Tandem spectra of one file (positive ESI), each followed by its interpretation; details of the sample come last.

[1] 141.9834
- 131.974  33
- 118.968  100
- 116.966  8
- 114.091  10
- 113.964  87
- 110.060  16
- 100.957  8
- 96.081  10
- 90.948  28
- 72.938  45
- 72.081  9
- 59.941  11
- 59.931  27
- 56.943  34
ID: Reads as inorganic or metal-containing ion. RT = 131 s

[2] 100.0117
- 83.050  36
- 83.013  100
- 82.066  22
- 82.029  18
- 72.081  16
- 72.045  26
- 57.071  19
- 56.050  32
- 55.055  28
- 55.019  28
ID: No confident match or formula. RT = 146 s

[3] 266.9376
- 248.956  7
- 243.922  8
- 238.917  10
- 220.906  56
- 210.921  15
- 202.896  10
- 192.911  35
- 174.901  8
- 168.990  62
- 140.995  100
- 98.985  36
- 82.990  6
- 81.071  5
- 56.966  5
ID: Reads as inorganic or metal-containing ion. RT = 119 s

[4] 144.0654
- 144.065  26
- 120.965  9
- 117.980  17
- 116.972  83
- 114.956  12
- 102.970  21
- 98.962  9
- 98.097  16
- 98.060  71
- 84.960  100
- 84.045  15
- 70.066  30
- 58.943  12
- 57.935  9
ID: Best ion formula, uncertain: C6H10NO3+. Another ion of the same compound would help confirm this. Much of the strong signal is not assigned to this ion. RT = 99 s

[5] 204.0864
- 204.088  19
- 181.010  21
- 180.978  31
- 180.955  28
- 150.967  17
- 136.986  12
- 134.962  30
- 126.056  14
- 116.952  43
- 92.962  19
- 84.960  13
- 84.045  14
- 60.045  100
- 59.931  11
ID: Ion formula C8H14NO5+; adduct and structure open. A better scan would help confirm this. Much of the strong signal is not assigned to this ion. RT = 50 s

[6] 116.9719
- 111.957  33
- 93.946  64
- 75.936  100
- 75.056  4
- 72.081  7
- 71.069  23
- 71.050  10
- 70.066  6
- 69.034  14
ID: Reads as inorganic or metal-containing ion. RT = 101 s

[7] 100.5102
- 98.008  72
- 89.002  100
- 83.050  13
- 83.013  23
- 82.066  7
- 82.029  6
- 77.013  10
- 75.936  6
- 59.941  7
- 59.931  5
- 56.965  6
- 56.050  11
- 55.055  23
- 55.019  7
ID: No confident match or formula. RT = 58 s

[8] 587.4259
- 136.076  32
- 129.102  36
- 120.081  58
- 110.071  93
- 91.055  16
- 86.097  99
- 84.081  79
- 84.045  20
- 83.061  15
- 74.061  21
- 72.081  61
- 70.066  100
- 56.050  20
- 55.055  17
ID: Small ions: 120.081 C8H10N+, 110.071 C5H8N3+, 91.055 C7H7+, 86.097 C5H12N+, 84.081 C5H10N+, 84.045 C4H6NO+, 83.061 C4H7N2+, 74.061 C3H8NO+, 72.081 C4H10N+, 70.066 C4H8N+, 56.050 C3H6N+, 55.055 C4H7+. RT = 148 s

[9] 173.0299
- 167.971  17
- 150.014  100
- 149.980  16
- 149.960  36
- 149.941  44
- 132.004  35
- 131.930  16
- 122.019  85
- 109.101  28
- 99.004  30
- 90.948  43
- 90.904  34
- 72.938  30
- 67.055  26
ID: Reads as inorganic or metal-containing ion. RT = 62 s

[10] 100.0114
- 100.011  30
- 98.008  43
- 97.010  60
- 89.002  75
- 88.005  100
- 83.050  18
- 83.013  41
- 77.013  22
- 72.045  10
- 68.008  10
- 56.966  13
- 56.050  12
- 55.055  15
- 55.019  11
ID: Unassigned. RT = 35 s

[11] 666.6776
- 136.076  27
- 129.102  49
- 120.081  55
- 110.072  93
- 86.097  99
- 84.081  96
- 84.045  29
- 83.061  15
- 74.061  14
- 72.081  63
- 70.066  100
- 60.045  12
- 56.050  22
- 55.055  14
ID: Small ions: 120.081 C8H10N+, 110.072 C5H8N3+, 86.097 C5H12N+, 84.081 C5H10N+, 84.045 C4H6NO+, 83.061 C4H7N2+, 74.061 C3H8NO+, 72.081 C4H10N+, 70.066 C4H8N+, 60.045 C2H6NO+, 56.050 C3H6N+, 55.055 C4H7+. RT = 147 s

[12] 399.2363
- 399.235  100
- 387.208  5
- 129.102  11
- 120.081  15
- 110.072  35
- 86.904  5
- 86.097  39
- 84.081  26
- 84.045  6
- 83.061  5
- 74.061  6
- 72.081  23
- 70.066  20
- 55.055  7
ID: Likely formula C17H30N6O5 ([M+H]+, ion C17H31N6O5+). RT = 145 s.
Assigned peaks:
- 55.055 = C4H7+
- 70.066 = C4H8N+
- 72.081 = C4H10N+
- 74.061 = C3H8NO+
- 83.061 = C4H7N2+
- 84.045 = C4H6NO+
- 84.081 = C5H10N+
- 86.097 = C5H12N+
- 110.072 = C5H8N3+
- 120.081 = C8H10N+
- 129.102 = C6H13N2O+
- 399.235 = precursor

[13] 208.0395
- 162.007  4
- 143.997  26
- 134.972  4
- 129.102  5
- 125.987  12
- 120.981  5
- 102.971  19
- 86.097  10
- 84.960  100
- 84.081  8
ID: Best ion formula, uncertain: C13H6NO2+. May be an in-source fragment. Much of the strong signal is not assigned to this ion. RT = 134 s

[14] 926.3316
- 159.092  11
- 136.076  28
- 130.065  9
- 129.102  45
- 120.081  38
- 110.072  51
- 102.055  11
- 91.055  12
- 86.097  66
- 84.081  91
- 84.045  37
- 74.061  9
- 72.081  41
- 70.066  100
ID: Small ions: 159.092 C10H11N2+, 130.065 C9H8N+, 120.081 C8H10N+, 110.072 C5H8N3+, 102.055 C4H8NO2+, 91.055 C7H7+, 86.097 C5H12N+, 84.081 C5H10N+, 84.045 C4H6NO+, 74.061 C3H8NO+, 72.081 C4H10N+, 70.066 C4H8N+. RT = 147 s

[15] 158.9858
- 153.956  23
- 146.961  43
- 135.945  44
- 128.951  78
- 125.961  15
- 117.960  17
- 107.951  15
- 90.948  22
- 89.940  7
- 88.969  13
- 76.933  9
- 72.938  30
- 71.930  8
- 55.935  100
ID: Reads as inorganic or metal-containing ion. RT = 72 s

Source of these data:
Instrument: Q Exactive Plus
Study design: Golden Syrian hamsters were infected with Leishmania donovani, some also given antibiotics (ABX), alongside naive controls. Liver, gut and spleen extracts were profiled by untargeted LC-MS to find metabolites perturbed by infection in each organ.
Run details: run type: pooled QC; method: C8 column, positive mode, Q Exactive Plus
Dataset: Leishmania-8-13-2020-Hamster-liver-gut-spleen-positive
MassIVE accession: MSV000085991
